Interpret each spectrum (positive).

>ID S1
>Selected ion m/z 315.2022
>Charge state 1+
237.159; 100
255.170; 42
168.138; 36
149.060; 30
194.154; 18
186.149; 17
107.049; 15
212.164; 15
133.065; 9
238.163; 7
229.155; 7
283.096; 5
By mass alone: 168.138 C10H18NO+, 107.049 C7H7O+. Formula candidates: C14H27N4O4+ (92% of fragment height). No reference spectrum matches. Retention time: 3.6 min.

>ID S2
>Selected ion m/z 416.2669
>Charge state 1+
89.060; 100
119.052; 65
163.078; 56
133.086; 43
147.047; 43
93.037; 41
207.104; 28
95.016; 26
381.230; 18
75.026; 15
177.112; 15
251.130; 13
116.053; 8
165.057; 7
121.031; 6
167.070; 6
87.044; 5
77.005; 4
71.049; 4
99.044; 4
Neutral losses: H2O + NH3 to 381.230. By mass alone: 133.086 C6H13O3+, 89.060 C4H9O2+, 87.044 C4H7O2+. Possible markers: 133.086 (polyethylene glycol unit), 89.060 (polyethylene glycol unit). No confident formula. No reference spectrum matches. Retention time: 3.8 min.

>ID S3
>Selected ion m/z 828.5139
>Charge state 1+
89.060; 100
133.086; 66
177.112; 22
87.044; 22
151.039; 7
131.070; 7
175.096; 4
Tentatively OCCOCCOCCOCCOCCOCCOCCOCCOCCOCCOCCOCCOCCOCCOCCOCCOCCOCCO (C36H74O19, [M+NH4]+). Likely class: Organooxygen compounds. Retention time: 3.7 min.
Assigned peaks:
- 87.044 C4H7O2+
- 89.060 C4H9O2+
- 131.070 C6H11O3+
- 133.086 C6H13O3+
- 151.039 C8H7O3+
- 175.096 C8H15O4+
- 177.112 C8H17O4+
Structure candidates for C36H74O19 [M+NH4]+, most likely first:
- 0.70 OCCOCCOCCOCCOCCOCCOCCOCCOCCOCCOCCOCCOCCOCCOCCOCCOCCOCCO
- 0.30 not listed

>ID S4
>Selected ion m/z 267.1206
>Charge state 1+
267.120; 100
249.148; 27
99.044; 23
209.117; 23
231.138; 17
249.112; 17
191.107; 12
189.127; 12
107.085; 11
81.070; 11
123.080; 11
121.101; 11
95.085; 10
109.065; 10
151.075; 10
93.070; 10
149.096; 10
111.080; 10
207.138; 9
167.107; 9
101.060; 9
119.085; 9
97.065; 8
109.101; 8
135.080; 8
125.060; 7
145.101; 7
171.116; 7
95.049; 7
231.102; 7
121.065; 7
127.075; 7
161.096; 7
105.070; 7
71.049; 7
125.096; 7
C12H20NaO5+; most likely C12H20O5 as [M+Na]+. No structure assigned. Retention time: 3.8 min.
Assigned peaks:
- 71.049 C4H7O+ (C8H13NaO4 lost)
- 81.070 C6H9+ (C6H11NaO5 lost)
- 93.070 C7H9+ (C5H11NaO5 lost)
- 95.049 C6H7O+ (C6H13NaO4 lost)
- 95.085 C7H11+ (C5H9NaO5 lost)
- 97.065 C6H9O+ (C6H11NaO4 lost)
- 99.044 C5H7O2+ (C7H13NaO3 lost)
- 101.060 C5H9O2+ (C7H11NaO3 lost)
- 105.070 C8H9+ (C4H11NaO5 lost)
- 107.085 C8H11+ (C4H9NaO5 lost)
- 109.065 C7H9O+ (C5H11NaO4 lost)
- 109.101 C8H13+ (C4H7NaO5 lost)
- 111.080 C7H11O+ (C5H9NaO4 lost)
- 119.085 C9H11+ (C3H9NaO5 lost)
- 121.065 C8H9O+ (C4H11NaO4 lost)
- 121.101 C9H13+ (C3H7NaO5 lost)
- 123.080 C8H11O+ (C4H9NaO4 lost)
- 125.060 C7H9O2+ (C5H11NaO3 lost)
- 125.096 C8H13O+ (C4H7NaO4 lost)
- 127.075 C7H11O2+ (C5H9NaO3 lost)
- 135.080 C9H11O+ (C3H9NaO4 lost)
- 145.101 C11H13+ (CH7NaO5 lost)
- 149.096 C10H13O+ (C2H7NaO4 lost)
- 151.075 C9H11O2+ (C3H9NaO3 lost)
- 161.096 C11H13O+ (CH7NaO4 lost)
- 167.107 C10H15O2+ (C2H5NaO3 lost)
- 191.107 C12H15O2+ (H5NaO3 lost)
- 209.117 C12H17O3+ (H3NaO2 lost)
- 267.120 C12H20NaO5+ precursor

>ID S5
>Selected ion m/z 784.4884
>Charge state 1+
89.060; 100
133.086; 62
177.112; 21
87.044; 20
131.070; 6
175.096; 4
[M+NH4]+ of C34H70O18, probably HO-PEG17-OH, OCCOCCOCCOCCOCCOCCOCCOCCOCCOCCOCCOCCOCCOCCOCCOCCOCCO. Retention time: 3.6 min.
Assigned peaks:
- 87.044 C4H7O2+
- 89.060 C4H9O2+ from *CCOCCO
- 131.070 C6H11O3+
- 133.086 C6H13O3+ from *CCOCCOCCO
- 175.096 C8H15O4+
- 177.112 C8H17O4+ from *CCOCCOCCOCCO
Structure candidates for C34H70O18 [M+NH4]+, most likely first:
- 0.87 HO-PEG17-OH, OCCOCCOCCOCCOCCOCCOCCOCCOCCOCCOCCOCCOCCOCCOCCOCCOCCO
- 0.13 not listed

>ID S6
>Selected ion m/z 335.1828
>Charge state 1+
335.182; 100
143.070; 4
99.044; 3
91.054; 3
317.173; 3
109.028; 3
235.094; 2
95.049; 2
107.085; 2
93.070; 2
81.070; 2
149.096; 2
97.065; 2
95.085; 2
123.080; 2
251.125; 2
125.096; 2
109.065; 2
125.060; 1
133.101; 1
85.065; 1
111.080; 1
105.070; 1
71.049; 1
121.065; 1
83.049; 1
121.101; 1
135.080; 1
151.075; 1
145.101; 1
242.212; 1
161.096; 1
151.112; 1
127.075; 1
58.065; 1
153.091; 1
C17H28NaO5+; most likely C17H28O5 as [M+Na]+. No structure assigned. Retention time: 3.8 min.
Assigned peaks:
- 71.049 C4H7O+
- 81.070 C6H9+
- 83.049 C5H7O+
- 85.065 C5H9O+
- 91.054 C7H7+
- 93.070 C7H9+
- 95.049 C6H7O+
- 95.085 C7H11+
- 97.065 C6H9O+
- 99.044 C5H7O2+
- 105.070 C8H9+
- 107.085 C8H11+
- 109.028 C6H5O2+
- 109.065 C7H9O+
- 111.080 C7H11O+
- 121.065 C8H9O+
- 121.101 C9H13+
- 123.080 C8H11O+
- 125.060 C7H9O2+
- 125.096 C8H13O+
- 127.075 C7H11O2+
- 133.101 C10H13+
- 135.080 C9H11O+
- 143.070 C7H11O3+ (C10H17NaO2 lost)
- 145.101 C11H13+ (C6H15NaO5 lost)
- 149.096 C10H13O+ (C7H15NaO4 lost)
- 151.075 C9H11O2+ (C8H17NaO3 lost)
- 151.112 C10H15O+ (C7H13NaO4 lost)
- 153.091 C9H13O2+ (C8H15NaO3 lost)
- 161.096 C11H13O+ (C6H15NaO4 lost)
- 235.094 C11H16NaO4+ (C6H12O lost)
- 251.125 C12H20NaO4+ (C5H8O lost)
- 335.182 C17H28NaO5+ precursor

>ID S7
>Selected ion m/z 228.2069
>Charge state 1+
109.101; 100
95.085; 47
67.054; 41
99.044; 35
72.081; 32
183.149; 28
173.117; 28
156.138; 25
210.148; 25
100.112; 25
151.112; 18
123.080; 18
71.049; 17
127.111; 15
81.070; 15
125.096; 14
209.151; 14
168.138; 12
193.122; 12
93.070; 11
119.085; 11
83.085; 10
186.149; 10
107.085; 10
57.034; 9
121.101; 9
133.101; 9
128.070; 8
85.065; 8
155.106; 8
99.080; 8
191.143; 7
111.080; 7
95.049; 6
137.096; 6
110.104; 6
Best ion formula, uncertain: C12H26N3O+. This spectrum alone may not be enough to confirm it. Retention time: 3.6 min.
Assigned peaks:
- 57.034 C3H5O+ (C9H21N3 lost)
- 67.054 C5H7+ (C7H19N3O lost)
- 71.049 C4H7O+ (C8H19N3 lost)
- 72.081 C4H10N+ (C8H16N2O lost)
- 81.070 C6H9+ (C6H17N3O lost)
- 83.085 C6H11+ (C6H15N3O lost)
- 85.065 C5H9O+ (C7H17N3 lost)
- 93.070 C7H9+ (C5H17N3O lost)
- 95.049 C6H7O+ (C6H19N3 lost)
- 95.085 C7H11+ (C5H15N3O lost)
- 99.080 C6H11O+ (C6H15N3 lost)
- 100.112 C6H14N+ (C6H12N2O lost)
- 107.085 C8H11+ (C4H15N3O lost)
- 109.101 C8H13+ (C4H13N3O lost)
- 111.080 C7H11O+ (C5H15N3 lost)
- 119.085 C9H11+ (C3H15N3O lost)
- 121.101 C9H13+ (C3H13N3O lost)
- 123.080 C8H11O+ (C4H15N3 lost)
- 125.096 C8H13O+ (C4H13N3 lost)
- 127.111 C8H15O+ (C4H11N3 lost)
- 156.138 C9H18NO+ (C3H8N2 lost)
- 168.138 C10H18NO+ (C2H8N2 lost)
- 183.149 C10H19N2O+ (C2H7N lost)

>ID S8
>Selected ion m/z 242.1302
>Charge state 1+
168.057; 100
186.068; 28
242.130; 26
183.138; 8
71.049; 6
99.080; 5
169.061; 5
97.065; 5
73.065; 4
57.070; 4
[M+H]+ of C13H20ClNO, probably threo-Dihydrobupropion, CC(NC(C)(C)C)C(O)c1cccc(Cl)c1. Likely class: Benzene and substituted derivatives. Retention time: 3.5 min.
Assigned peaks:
- 57.070 C4H9+ from *C(C)(C)C
- 71.049 C4H7O+ (C9H14ClN lost)
- 73.065 C4H9O+ (C9H12ClN lost)
- 97.065 C6H9O+ (C7H12ClN lost)
- 99.080 C6H11O+ (C7H10ClN lost)
- 168.057 C9H11ClN+ (C4H10O lost)
- 186.068 C9H13ClNO+ from *NC(C)C(O)c1cccc(Cl)c1
- 242.130 C13H21ClNO+ precursor
Structure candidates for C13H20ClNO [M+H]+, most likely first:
- 0.80 threo-Dihydrobupropion, CC(NC(C)(C)C)C(O)c1cccc(Cl)c1
- 0.03 CC(NC(C)(C)C)C(O)c1ccccc1Cl (in silico)
- 0.17 not listed

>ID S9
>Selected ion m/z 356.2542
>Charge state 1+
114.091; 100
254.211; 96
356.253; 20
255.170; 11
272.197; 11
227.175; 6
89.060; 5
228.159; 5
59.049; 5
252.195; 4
C18H34N3O4+; most likely C18H33N3O4 as [M+H]+. No structure assigned. A better scan would help confirm this. Retention time: 3.7 min.
Assigned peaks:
- 59.049 C3H7O+
- 114.091 C6H12NO+
- 227.175 C12H23N2O2+ (C6H11NO2 lost)
- 228.159 C12H22NO3+ (C6H12N2O lost)
- 252.195 C15H26NO2+ (C3H8N2O2 lost)
- 254.211 C15H28NO2+ (C3H6N2O2 lost)
- 255.170 C13H23N2O3+ (C5H11NO lost)
- 272.197 C13H26N3O3+ (C5H8O lost)
- 356.253 C18H34N3O4+ precursor

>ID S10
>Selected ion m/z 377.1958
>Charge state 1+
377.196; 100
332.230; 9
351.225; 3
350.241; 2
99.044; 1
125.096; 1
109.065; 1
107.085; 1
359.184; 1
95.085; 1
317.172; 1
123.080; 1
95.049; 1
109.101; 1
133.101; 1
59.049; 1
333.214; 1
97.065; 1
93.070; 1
Best ion formula, uncertain: C21H29O6+. A better scan would help confirm this. Retention time: 3.7 min.

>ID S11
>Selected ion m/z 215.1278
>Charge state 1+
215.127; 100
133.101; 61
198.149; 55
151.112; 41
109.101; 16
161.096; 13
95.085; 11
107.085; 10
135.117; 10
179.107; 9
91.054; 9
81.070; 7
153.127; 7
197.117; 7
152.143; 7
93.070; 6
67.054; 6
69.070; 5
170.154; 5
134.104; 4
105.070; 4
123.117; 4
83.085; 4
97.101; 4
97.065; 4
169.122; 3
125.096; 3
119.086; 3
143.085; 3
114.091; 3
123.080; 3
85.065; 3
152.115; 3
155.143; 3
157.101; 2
C11H19O4+; most likely C11H18O4 as [M+H]+. No structure assigned. Retention time: 3.8 min.
Assigned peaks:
- 67.054 C5H7+ (C6H12O4 lost)
- 69.070 C5H9+ (C6H10O4 lost)
- 81.070 C6H9+ (C5H10O4 lost)
- 83.085 C6H11+ (C5H8O4 lost)
- 85.065 C5H9O+ (C6H10O3 lost)
- 91.054 C7H7+ (C4H12O4 lost)
- 93.070 C7H9+ (C4H10O4 lost)
- 95.085 C7H11+ (C4H8O4 lost)
- 97.065 C6H9O+ (C5H10O3 lost)
- 97.101 C7H13+ (C4H6O4 lost)
- 105.070 C8H9+ (C3H10O4 lost)
- 107.085 C8H11+ (C3H8O4 lost)
- 109.101 C8H13+ (C3H6O4 lost)
- 119.086 C9H11+ (C2H8O4 lost)
- 123.080 C8H11O+ (C3H8O3 lost)
- 123.117 C9H15+ (C2H4O4 lost)
- 125.096 C8H13O+ (C3H6O3 lost)
- 133.101 C10H13+ (CH6O4 lost)
- 135.117 C10H15+ (CH4O4 lost)
- 143.085 C11H11+ (H8O4 lost)
- 151.112 C10H15O+ (CH2O2 + H2O lost)
- 153.127 C10H17O+ (CH2O3 lost)
- 161.096 C11H13O+ (3 H2O lost)
- 169.122 C10H17O2+ (CH2O2 lost)
- 179.107 C11H15O2+ (2 H2O lost)
- 197.117 C11H17O3+ (H2O lost)
- 215.127 C11H19O4+ precursor

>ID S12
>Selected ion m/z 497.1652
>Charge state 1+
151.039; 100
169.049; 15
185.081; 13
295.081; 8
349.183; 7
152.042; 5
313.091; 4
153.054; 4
Tentatively COc1cc(C(=O)OCC2OC(Oc3cc(OC)c(OC)c(OC)c3)C(O)C(O)C2O)ccc1O or a related isomer (C23H28O12, [M+H]+). Likely class: Tannins. Retention time: 3.7 min.
Assigned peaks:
- 151.039 C8H7O3+
- 153.054 C8H9O3+
- 169.049 C8H9O4+
- 185.081 C9H13O4+
- 295.081 C14H15O7+
- 313.091 C14H17O8+ (C9H12O4 lost)
Structure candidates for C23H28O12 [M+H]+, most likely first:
- 0.53 COc1cc(C(=O)OCC2OC(Oc3cc(OC)c(OC)c(OC)c3)C(O)C(O)C2O)ccc1O
- 0.47 not listed

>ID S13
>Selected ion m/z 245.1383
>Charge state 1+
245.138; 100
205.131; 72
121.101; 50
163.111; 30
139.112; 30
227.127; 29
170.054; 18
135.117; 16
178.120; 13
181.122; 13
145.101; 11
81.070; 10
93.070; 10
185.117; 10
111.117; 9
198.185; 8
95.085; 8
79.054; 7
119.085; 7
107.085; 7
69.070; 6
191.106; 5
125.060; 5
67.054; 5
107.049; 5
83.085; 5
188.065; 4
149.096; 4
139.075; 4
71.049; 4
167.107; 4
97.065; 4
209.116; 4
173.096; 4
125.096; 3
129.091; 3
C12H21O5+; most likely C12H20O5 as [M+H]+. No structure assigned. Retention time: 3.6 min.
Assigned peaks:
- 67.054 C5H7+ (C7H14O5 lost)
- 69.070 C5H9+ (C7H12O5 lost)
- 71.049 C4H7O+ (C8H14O4 lost)
- 79.054 C6H7+ (C6H14O5 lost)
- 81.070 C6H9+ (C6H12O5 lost)
- 83.085 C6H11+ (C6H10O5 lost)
- 93.070 C7H9+ (C5H12O5 lost)
- 95.085 C7H11+ (C5H10O5 lost)
- 97.065 C6H9O+ (C6H12O4 lost)
- 107.049 C7H7O+ (C5H14O4 lost)
- 107.085 C8H11+ (C4H10O5 lost)
- 111.117 C8H15+ (C4H6O5 lost)
- 119.085 C9H11+ (C3H10O5 lost)
- 121.101 C9H13+ (C3H8O5 lost)
- 125.060 C7H9O2+ (C5H12O3 lost)
- 125.096 C8H13O+ (C4H8O4 lost)
- 129.091 C7H13O2+ (C5H8O3 lost)
- 135.117 C10H15+ (C2H6O5 lost)
- 139.075 C8H11O2+ (C4H10O3 lost)
- 139.112 C9H15O+ (C3H6O4 lost)
- 145.101 C11H13+ (CH8O5 lost)
- 149.096 C10H13O+ (C2H8O4 lost)
- 163.111 C11H15O+ (CH6O4 lost)
- 167.107 C10H15O2+ (C2H6O3 lost)
- 173.096 C12H13O+ (H8O4 lost)
- 181.122 C11H17O2+ (CH2O2 + H2O lost)
- 185.117 C10H17O3+ (C2H4O2 lost)
- 191.106 C12H15O2+ (3 H2O lost)
- 209.116 C12H17O3+ (2 H2O lost)
- 227.127 C12H19O4+ (H2O lost)
- 245.138 C12H21O5+ precursor

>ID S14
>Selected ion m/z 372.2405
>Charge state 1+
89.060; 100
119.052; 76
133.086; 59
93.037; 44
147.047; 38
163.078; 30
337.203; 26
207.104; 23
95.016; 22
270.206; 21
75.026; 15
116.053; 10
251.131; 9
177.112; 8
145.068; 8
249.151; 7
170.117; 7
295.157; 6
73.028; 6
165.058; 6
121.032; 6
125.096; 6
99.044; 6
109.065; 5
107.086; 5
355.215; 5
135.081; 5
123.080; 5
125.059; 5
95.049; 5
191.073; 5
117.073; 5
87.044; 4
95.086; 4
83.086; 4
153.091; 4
Neutral losses: H2O + NH3 to 337.203. By mass alone: 170.117 C9H16NO2+, 133.086 C6H13O3+, 125.096 C8H13O+, 109.065 C7H9O+, 107.086 C8H11+, 99.044 C5H7O2+, 89.060 C4H9O2+, 73.028 C3H5O2+. Possible markers: 133.086 (polyethylene glycol unit), 89.060 (polyethylene glycol unit). No confident formula. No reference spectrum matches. Retention time: 3.7 min.

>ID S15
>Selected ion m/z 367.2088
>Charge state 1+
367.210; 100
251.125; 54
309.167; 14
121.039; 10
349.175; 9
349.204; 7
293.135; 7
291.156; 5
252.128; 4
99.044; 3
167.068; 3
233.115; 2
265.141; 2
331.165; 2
C18H32NaO6+; most likely C18H32O6 as [M+Na]+. No structure assigned. Retention time: 3.8 min.
Assigned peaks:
- 99.044 C5H7O2+
- 167.068 C7H12NaO3+
- 233.115 C12H18NaO3+ (C6H14O3 lost)
- 251.125 C12H20NaO4+ (C6H12O2 lost)
- 265.141 C13H22NaO4+ (C5H10O2 lost)
- 291.156 C15H24NaO4+ (C3H8O2 lost)
- 293.135 C14H22NaO5+ (C4H10O lost)
- 309.167 C15H26NaO5+ (C3H6O lost)
- 367.210 C18H32NaO6+ precursor

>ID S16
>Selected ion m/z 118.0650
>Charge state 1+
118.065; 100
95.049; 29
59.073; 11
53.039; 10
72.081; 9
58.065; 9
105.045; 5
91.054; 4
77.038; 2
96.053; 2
Ion formula C8H8N+; adduct and structure open. Retention time: 3.6 min.

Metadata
Acquired on: Q Exactive
Run type: pooled QC
Method: C18 positive ESI Q Exactive Plus
Title: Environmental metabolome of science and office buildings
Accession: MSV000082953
